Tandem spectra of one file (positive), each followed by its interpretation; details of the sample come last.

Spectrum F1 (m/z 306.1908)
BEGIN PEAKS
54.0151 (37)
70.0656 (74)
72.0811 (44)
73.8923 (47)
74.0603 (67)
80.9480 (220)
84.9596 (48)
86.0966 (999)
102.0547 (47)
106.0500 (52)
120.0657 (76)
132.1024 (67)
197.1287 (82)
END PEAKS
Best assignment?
Low-mass fragments fit 132.1024 C6H14NO2+, 120.0657 C4H10NO3+, 106.0500 C3H8NO3+, 86.0966 C5H12N+, 74.0603 C3H8NO+, 70.0656 C4H8N+. Commonly read as 86.0966 (leucine or isoleucine immonium), though other structures fit. Ranked ion formulas (unconfirmed): C14H28NO6+, score 0.47. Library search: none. RT 1.3 min.

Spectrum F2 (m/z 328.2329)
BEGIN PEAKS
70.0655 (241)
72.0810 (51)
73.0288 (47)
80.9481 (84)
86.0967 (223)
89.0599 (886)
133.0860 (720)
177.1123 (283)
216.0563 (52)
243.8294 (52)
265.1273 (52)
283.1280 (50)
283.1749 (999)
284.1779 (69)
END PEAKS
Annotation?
Best ion formula, uncertain: C14H34NO7+. Class: Organooxygen compounds. RT 1.4 min.
Fragment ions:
  73.0288 C3H5O2+
  89.0599 C4H9O2+
  133.0860 C6H13O3+ loss of C8H21NO4
  177.1123 C8H17O4+ loss of C6H17NO3
  283.1749 C12H27O7+ loss of C2H7N

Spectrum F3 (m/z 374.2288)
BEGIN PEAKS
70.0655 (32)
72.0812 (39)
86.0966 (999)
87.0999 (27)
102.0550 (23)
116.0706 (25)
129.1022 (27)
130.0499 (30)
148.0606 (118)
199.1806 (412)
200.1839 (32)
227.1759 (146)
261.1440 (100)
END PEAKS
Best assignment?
Tentatively Ile-Ile-Glu, CCC(C)C(N)C(=O)NC(C(=O)NC(CCC(=O)O)C(=O)O)C(C)CC or a related isomer (C17H31N3O6, [M+H]+). RT 1.4 min.
Candidates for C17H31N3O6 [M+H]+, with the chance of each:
  Ile-Ile-Glu, CCC(C)C(N)C(=O)NC(C(=O)NC(CCC(=O)O)C(=O)O)C(C)CC, p=0.17
  Leu-Leu-Glu, CC(C)CC(N)C(=O)NC(CC(C)C)C(=O)NC(CCC(=O)O)C(=O)O, p=0.10
  Ile-Leu-Glu, CCC(C)C(N)C(=O)NC(CC(C)C)C(=O)NC(CCC(=O)O)C(=O)O, p=0.07
  Leu-Ile-Glu, CCC(C)C(NC(=O)C(N)CC(C)C)C(=O)NC(CCC(=O)O)C(=O)O, p=0.05
  other, p=0.61
Fragment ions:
  86.0966 C5H12N+
  148.0606 C5H10NO4+
  199.1806 C11H23N2O+ loss of C6H9NO5
  227.1759 C12H23N2O2+ loss of C5H9NO4
  261.1440 C11H21N2O5+ loss of C6H11NO

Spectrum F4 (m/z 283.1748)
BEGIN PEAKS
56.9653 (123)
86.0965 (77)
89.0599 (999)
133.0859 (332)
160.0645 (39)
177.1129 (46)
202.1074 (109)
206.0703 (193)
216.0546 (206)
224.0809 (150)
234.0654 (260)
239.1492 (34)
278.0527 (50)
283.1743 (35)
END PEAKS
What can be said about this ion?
Tentatively Hexaethylene glycol, OCCOCCOCCOCCOCCOCCO or a related isomer (C12H26O7, [M+H]+). Class: Organooxygen compounds. RT 1.4 min.
Candidates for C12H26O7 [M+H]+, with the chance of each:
  Hexaethylene glycol, OCCOCCOCCOCCOCCOCCO, p=0.39
  other, p=0.61
Fragment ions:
  89.0599 C4H9O2+ loss of C8H18O5
  133.0859 C6H13O3+ loss of C6H14O4
  177.1129 C8H17O4+ loss of C4H10O3
  283.1743 C12H27O7+ precursor

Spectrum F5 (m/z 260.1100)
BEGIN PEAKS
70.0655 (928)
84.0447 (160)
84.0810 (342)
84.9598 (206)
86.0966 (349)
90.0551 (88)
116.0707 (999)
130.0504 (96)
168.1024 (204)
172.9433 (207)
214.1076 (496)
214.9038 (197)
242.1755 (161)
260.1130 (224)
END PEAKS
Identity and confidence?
Best ion formula, uncertain: C11H18NO6+. RT 1.4 min.
Fragment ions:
  70.0655 C4H8N+ loss of C7H10O6
  84.0447 C4H6NO+ loss of C7H12O5
  84.0810 C5H10N+ loss of C6H8O6
  86.0966 C5H12N+ loss of C6H6O6
  90.0551 C3H8NO2+ loss of C8H10O4
  116.0707 C5H10NO2+ loss of C6H8O4
  130.0504 C5H8NO3+ loss of C6H10O3
  168.1024 C9H14NO2+ loss of C2H4O4
  214.1076 C10H16NO4+ loss of CH2O2
  260.1130 C11H18NO6+ precursor

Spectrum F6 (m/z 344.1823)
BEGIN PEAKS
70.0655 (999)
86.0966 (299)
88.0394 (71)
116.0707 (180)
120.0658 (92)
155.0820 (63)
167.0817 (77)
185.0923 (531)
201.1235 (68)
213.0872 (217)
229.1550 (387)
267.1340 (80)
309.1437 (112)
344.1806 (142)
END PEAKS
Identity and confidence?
Tentatively Asp-Pro-Ile, CCC(C)C(NC(=O)C1CCCN1C(=O)C(N)CC(=O)O)C(=O)O or a related isomer (C15H25N3O6, [M+H]+). RT 1.4 min.
Candidates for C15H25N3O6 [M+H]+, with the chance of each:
  Asp-Pro-Ile, CCC(C)C(NC(=O)C1CCCN1C(=O)C(N)CC(=O)O)C(=O)O, p=0.24
  Asp-Pro-Leu, CC(C)CC(NC(=O)C1CCCN1C(=O)C(N)CC(=O)O)C(=O)O, p=0.16
  other, p=0.60
Fragment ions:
  70.0655 C4H8N+
  86.0966 C5H12N+
  88.0394 C3H6NO2+
  116.0707 C5H10NO2+
  120.0658 C4H10NO3+
  155.0820 C7H11N2O2+ loss of C8H15NO4
  167.0817 C8H11N2O2+ loss of C7H15NO4
  185.0923 C8H13N2O3+ loss of C7H13NO3
  201.1235 C9H17N2O3+ loss of C6H9NO3
  213.0872 C9H13N2O4+ loss of C6H13NO2
  229.1550 C11H21N2O3+ loss of C4H5NO3
  267.1340 C13H19N2O4+ loss of C2H7NO2
  309.1437 C15H21N2O5+ loss of H2O + NH3
  344.1806 C15H26N3O6+ precursor

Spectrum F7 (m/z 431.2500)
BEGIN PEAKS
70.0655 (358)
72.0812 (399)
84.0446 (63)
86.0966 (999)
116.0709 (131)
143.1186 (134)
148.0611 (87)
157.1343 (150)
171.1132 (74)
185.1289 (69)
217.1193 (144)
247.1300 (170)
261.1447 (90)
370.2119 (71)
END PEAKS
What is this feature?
C19H35N4O7+; most likely C19H34N4O7 as [M+H]+. No structure assigned. RT 1.4 min.
Fragment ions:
  70.0655 C4H8N+
  72.0812 C4H10N+
  84.0446 C4H6NO+
  86.0966 C5H12N+
  116.0709 C5H10NO2+
  143.1186 C7H15N2O+
  148.0611 C5H10NO4+
  157.1343 C8H17N2O+
  171.1132 C8H15N2O2+
  185.1289 C9H17N2O2+
  217.1193 C9H17N2O4+
  247.1300 C10H19N2O5+ loss of C9H16N2O2
  261.1447 C11H21N2O5+ loss of C8H14N2O2

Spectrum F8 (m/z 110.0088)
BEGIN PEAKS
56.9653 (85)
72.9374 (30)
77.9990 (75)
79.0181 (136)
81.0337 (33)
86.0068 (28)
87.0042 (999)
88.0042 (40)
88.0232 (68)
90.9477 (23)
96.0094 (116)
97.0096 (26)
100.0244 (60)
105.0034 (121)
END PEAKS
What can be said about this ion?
Probably not a sample metabolite as such: magnesium adduct ion, MgC3H4NO2+. RT 1.5 min.

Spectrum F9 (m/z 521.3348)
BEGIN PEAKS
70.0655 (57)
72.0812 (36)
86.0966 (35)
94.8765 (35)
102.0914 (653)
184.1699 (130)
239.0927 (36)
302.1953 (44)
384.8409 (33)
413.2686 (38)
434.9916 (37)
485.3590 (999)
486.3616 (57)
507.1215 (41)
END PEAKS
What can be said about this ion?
Neutral losses: HCl to 485.3590. Low-mass fragments fit 70.0655 C4H8N+. No confident formula. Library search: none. RT 1.5 min.

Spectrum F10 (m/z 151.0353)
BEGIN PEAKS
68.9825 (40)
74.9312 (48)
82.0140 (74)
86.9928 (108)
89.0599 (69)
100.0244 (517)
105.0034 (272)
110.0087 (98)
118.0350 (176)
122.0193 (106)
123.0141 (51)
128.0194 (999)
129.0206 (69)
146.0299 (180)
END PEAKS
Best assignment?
Probably not a sample metabolite as such: magnesium adduct ion, MgC5H7N2O2+. RT 1.5 min.

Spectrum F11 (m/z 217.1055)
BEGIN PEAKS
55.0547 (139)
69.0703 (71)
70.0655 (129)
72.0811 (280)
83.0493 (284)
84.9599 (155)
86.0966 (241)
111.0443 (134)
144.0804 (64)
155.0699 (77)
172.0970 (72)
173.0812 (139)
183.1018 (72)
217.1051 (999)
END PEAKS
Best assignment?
Low-mass fragments fit 86.0966 C5H12N+, 72.0811 C4H10N+, 70.0655 C4H8N+, 69.0703 C5H9+, 55.0547 C4H7+. Commonly read as 86.0966 (leucine or isoleucine immonium), 70.0655 (proline immonium), though other structures fit. No confident formula. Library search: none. RT 1.5 min.

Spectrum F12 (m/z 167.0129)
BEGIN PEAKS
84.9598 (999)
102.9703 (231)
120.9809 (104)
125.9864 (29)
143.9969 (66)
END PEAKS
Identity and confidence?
Reads as inorganic or metal-containing ion. RT 1.5 min.

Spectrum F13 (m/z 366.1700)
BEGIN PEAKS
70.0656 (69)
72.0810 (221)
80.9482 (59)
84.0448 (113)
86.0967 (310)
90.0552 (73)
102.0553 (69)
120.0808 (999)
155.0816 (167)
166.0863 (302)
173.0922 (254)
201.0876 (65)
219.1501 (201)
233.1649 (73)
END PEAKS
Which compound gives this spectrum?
Low-mass fragments fit 120.0808 C8H10N+, 102.0553 C4H8NO2+, 90.0552 C3H8NO2+, 86.0967 C5H12N+, 84.0448 C4H6NO+, 72.0810 C4H10N+, 70.0656 C4H8N+. Commonly read as 120.0808 (phenylalanine immonium), 86.0967 (leucine or isoleucine immonium), though other structures fit. No confident formula. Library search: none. RT 1.5 min.

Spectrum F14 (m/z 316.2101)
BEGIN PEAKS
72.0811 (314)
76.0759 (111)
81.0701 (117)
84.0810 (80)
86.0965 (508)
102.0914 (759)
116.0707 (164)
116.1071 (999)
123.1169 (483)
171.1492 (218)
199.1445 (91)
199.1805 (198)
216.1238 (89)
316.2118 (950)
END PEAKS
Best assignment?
Tentatively COC(=O)CCC(=O)OCCN1C(C)(C)CC(O)CC1(C)C or a related isomer (C16H29NO5, [M+H]+). RT 1.5 min.
Candidates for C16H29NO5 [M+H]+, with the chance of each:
  COC(=O)CCC(=O)OCCN1C(C)(C)CC(O)CC1(C)C, p=0.31
  C=C(CC(=O)OC)OOCCN1C(C)(C)CC(O)CC1(C)C, p=0.06
  COC(=O)CCC(=O)OCCN1C(C)(C)CCC(O)C1(C)C, p=0.05
  COC(=O)CCC(=O)OC1CC(C)(C)N(CCO)C(C)(C)C1 (in silico), p=0.03
  other, p=0.55
Fragment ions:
  72.0811 C4H10N+
  76.0759 C3H10NO+
  81.0701 C6H9+
  84.0810 C5H10N+
  86.0965 C5H12N+
  102.0914 C5H12NO+
  116.0707 C5H10NO2+
  116.1071 C6H14NO+
  123.1169 C9H15+ loss of C7H15NO5
  216.1238 C10H18NO4+ loss of C6H12O
  316.2118 C16H30NO5+ precursor

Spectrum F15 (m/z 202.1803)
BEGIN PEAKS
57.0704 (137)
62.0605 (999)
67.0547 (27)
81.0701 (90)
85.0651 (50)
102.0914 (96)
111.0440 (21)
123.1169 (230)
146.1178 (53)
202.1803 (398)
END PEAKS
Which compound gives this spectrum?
[M+H]+ of C11H23NO2, probably 4-Hydroxy-1-(2-hydroxyethyl)-2,2,6,6-tetramethylpiperidine, CC1(C)CC(O)CC(C)(C)N1CCO. RT 1.5 min.
Candidates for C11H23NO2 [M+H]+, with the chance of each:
  4-Hydroxy-1-(2-hydroxyethyl)-2,2,6,6-tetramethylpiperidine, CC1(C)CC(O)CC(C)(C)N1CCO, p=0.85
  other, p=0.15
Fragment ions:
  57.0704 C4H9+ loss of C7H15NO2
  62.0605 C2H8NO+ loss of C9H16O
  81.0701 C6H9+ loss of C5H15NO2
  85.0651 C5H9O+ loss of C6H15NO
  102.0914 C5H12NO+ loss of C6H12O
  123.1169 C9H15+ loss of C2H9NO2
  146.1178 C7H16NO2+ loss of C4H8
  202.1803 C11H24NO2+ precursor

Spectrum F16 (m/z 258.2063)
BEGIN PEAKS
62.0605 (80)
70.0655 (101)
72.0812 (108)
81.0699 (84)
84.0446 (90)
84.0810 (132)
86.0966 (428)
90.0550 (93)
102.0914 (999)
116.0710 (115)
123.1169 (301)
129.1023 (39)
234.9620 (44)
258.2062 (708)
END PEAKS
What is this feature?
C14H28NO3+; most likely C14H27NO3 as [M+H]+. No structure assigned. RT 1.5 min.
Fragment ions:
  62.0605 C2H8NO+ loss of C12H20O2
  70.0655 C4H8N+ loss of C10H20O3
  72.0812 C4H10N+ loss of C10H18O3
  81.0699 C6H9+ loss of C8H19NO3
  84.0446 C4H6NO+ loss of C10H22O2
  84.0810 C5H10N+ loss of C9H18O3
  86.0966 C5H12N+ loss of C9H16O3
  90.0550 C3H8NO2+ loss of C11H20O
  102.0914 C5H12NO+ loss of C9H16O2
  116.0710 C5H10NO2+ loss of C9H18O
  123.1169 C9H15+ loss of C5H13NO3
  258.2062 C14H28NO3+ precursor

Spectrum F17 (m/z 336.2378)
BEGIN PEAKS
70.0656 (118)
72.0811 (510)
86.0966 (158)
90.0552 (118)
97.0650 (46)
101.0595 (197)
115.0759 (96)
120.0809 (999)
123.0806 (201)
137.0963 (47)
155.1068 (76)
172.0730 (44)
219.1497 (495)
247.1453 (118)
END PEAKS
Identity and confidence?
Best ion formula, uncertain: C16H34NO6+. This scan alone may not settle the call. RT 1.5 min.
Fragment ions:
  97.0650 C6H9O+
  101.0595 C5H9O2+
  115.0759 C6H11O2+
  123.0806 C8H11O+
  137.0963 C9H13O+ loss of C7H21NO5
  155.1068 C9H15O2+ loss of C7H19NO4

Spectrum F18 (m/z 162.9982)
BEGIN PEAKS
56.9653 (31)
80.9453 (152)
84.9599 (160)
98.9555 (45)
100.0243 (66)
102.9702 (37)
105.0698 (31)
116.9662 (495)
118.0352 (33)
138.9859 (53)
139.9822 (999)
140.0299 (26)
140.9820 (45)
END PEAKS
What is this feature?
Reads as inorganic or metal-containing ion. RT 1.5 min.

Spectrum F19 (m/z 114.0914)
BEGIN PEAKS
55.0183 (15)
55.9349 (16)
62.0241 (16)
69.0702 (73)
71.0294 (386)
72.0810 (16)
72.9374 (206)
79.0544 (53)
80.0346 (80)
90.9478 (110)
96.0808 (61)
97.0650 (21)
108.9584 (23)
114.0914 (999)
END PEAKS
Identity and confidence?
Ion formula C6H12NO+; adduct and structure open. RT 1.5 min.

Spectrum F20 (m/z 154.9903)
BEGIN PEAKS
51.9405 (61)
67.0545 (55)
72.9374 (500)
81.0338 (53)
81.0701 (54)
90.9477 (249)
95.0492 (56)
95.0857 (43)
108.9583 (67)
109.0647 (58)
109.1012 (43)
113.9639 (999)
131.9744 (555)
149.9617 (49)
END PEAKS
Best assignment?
Reads as inorganic or metal-containing ion. RT 1.5 min.

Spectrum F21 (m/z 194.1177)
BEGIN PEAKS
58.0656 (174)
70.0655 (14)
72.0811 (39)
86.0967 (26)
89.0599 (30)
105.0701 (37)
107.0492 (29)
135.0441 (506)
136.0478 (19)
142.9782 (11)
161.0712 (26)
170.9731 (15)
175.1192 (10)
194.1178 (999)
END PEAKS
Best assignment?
C11H16NO2+; most likely C11H16NO2 as [M]+. No structure assigned. RT 1.5 min.
Candidates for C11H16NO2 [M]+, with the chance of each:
  (4-carboxyphenyl)methyl-trimethylazanium, C[N+](C)(C)Cc1ccc(C(=O)O)cc1, p=0.57
  (3-carboxyphenyl)methyl-trimethylazanium, C[N+](C)(C)Cc1cccc(C(=O)O)c1, p=0.06
  other, p=0.37
Fragment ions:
  58.0656 C3H8N+ loss of C8H8O2
  72.0811 C4H10N+ loss of C7H6O2
  86.0967 C5H12N+ loss of C6H4O2
  105.0701 C8H9+ loss of C3H7NO2
  107.0492 C7H7O+ loss of C4H9NO
  135.0441 C8H7O2+ loss of C3H9N
  194.1178 C11H16NO2+ precursor

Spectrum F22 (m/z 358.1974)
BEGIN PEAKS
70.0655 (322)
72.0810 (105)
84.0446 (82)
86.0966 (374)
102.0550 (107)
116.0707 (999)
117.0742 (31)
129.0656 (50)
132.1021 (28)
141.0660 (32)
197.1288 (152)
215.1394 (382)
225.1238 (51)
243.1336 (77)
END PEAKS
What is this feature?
Tentatively Ile-Glu-Pro, CCC(C)C(N)C(=O)NC(CCC(=O)O)C(=O)N1CCCC1C(=O)O or a related isomer (C16H27N3O6, [M+H]+). Class: Carboxylic acids and derivatives. RT 1.5 min.
Candidates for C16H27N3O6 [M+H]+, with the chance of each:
  Glu-Leu-Pro, CC(C)CC(NC(=O)C(N)CCC(=O)O)C(=O)N1CCCC1C(=O)O, p=0.09
  Ile-Glu-Pro, CCC(C)C(N)C(=O)NC(CCC(=O)O)C(=O)N1CCCC1C(=O)O, p=0.05
  Leu-Glu-Pro, CC(C)CC(N)C(=O)NC(CCC(=O)O)C(=O)N1CCCC1C(=O)O, p=0.04
  Glu-Ile-Pro, CCC(C)C(NC(=O)C(N)CCC(=O)O)C(=O)N1CCCC1C(=O)O, p=0.03
  other, p=0.79
Fragment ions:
  70.0655 C4H8N+
  72.0810 C4H10N+
  84.0446 C4H6NO+
  86.0966 C5H12N+
  102.0550 C4H8NO2+
  116.0707 C5H10NO2+
  129.0656 C5H9N2O2+
  197.1288 C10H17N2O2+ loss of C6H11NO4
  215.1394 C10H19N2O3+ loss of C6H9NO3
  225.1238 C11H17N2O3+ loss of C5H11NO3
  243.1336 C11H19N2O4+ loss of C5H9NO2

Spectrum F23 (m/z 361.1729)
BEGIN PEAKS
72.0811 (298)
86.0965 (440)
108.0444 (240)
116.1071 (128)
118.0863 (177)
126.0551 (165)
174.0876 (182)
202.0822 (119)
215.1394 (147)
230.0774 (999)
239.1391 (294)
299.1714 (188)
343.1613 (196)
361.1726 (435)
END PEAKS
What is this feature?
Low-mass fragments fit 118.0863 C5H12NO2+, 86.0965 C5H12N+, 72.0811 C4H10N+. Commonly read as 86.0965 (leucine or isoleucine immonium), though other structures fit. No confident formula. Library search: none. RT 1.6 min.

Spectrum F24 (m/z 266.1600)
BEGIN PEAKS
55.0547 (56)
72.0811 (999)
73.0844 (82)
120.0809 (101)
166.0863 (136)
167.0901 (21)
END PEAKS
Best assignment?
Best ion formula, uncertain: C11H24NO6+. This scan alone may not settle the call. RT 1.6 min.
Fragment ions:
  55.0547 C4H7+
  166.0863 C9H12NO2+ loss of C2H12O4

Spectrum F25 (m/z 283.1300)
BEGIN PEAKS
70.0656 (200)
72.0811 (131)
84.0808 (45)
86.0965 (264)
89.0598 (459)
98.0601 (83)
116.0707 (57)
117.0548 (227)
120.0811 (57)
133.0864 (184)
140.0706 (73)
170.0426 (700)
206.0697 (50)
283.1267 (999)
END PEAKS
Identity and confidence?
Low-mass fragments fit 133.0864 C6H13O3+, 120.0811 C8H10N+, 117.0548 C5H9O3+, 116.0707 C5H10NO2+, 89.0598 C4H9O2+, 86.0965 C5H12N+, 84.0808 C5H10N+, 72.0811 C4H10N+, 70.0656 C4H8N+. Commonly read as 133.0864 (polyethylene glycol unit), 89.0598 (polyethylene glycol unit), 86.0965 (leucine or isoleucine immonium), though other structures fit. No confident formula. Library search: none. RT 1.6 min.

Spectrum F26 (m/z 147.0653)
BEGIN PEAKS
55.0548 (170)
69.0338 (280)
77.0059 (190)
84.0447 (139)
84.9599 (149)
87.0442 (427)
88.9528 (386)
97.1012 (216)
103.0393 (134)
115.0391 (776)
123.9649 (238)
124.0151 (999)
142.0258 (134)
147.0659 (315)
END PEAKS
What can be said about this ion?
Ion formula C6H11O4+; adduct and structure open. RT 1.6 min.

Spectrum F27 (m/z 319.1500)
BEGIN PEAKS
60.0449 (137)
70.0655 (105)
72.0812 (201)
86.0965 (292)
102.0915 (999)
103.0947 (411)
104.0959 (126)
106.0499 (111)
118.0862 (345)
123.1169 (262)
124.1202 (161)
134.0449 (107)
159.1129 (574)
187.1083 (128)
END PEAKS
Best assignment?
Best ion formula, uncertain: C14H19N6O3+. This scan alone may not settle the call. RT 1.6 min.
Fragment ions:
  60.0449 C2H6NO+
  70.0655 C4H8N+
  72.0812 C4H10N+
  86.0965 C5H12N+
  102.0915 C5H12NO+
  106.0499 C3H8NO3+
  118.0862 C5H12NO2+
  123.1169 C9H15+ loss of C5H4N6O3
  159.1129 C7H15N2O2+ loss of C7H4N4O
  187.1083 C8H15N2O3+ loss of C6H4N4

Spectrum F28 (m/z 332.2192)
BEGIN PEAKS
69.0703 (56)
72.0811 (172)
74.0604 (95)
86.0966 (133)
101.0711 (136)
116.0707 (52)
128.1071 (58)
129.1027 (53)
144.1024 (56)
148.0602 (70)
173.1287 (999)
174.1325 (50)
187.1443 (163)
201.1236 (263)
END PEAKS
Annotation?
C15H30N3O5+; most likely C15H29N3O5 as [M+H]+. No structure assigned. RT 1.6 min.
Candidates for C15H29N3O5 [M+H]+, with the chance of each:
  Thr-Val-Ile, CCC(C)C(NC(=O)C(NC(=O)C(N)C(C)O)C(C)C)C(=O)O, p=0.19
  Thr-Val-Leu, CC(C)CC(NC(=O)C(NC(=O)C(N)C(C)O)C(C)C)C(=O)O, p=0.17
  other, p=0.64
Fragment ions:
  69.0703 C5H9+
  72.0811 C4H10N+
  74.0604 C3H8NO+
  86.0966 C5H12N+
  101.0711 C4H9N2O+
  116.0707 C5H10NO2+
  128.1071 C7H14NO+
  129.1027 C6H13N2O+
  144.1024 C7H14NO2+ loss of C8H16N2O3
  148.0602 C5H10NO4+ loss of C10H20N2O
  173.1287 C8H17N2O2+ loss of C7H13NO3
  187.1443 C9H19N2O2+ loss of C6H11NO3
  201.1236 C9H17N2O3+ loss of C6H13NO2

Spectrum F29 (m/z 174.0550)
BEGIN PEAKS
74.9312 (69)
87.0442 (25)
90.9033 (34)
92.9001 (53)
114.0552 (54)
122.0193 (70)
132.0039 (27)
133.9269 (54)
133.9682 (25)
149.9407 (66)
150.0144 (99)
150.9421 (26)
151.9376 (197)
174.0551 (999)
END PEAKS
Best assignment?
Ion formula C10H8NO2+; adduct and structure open. This scan alone may not settle the call. RT 1.6 min.

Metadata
Source given for the study: environmental samples
Acquired on: Q Exactive
Study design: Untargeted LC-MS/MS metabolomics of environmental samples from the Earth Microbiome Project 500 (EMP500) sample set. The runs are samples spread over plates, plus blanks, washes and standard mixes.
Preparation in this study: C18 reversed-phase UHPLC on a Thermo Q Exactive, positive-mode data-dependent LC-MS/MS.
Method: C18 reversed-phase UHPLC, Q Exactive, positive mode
Study: EMP 500 Metabolomics
Tags: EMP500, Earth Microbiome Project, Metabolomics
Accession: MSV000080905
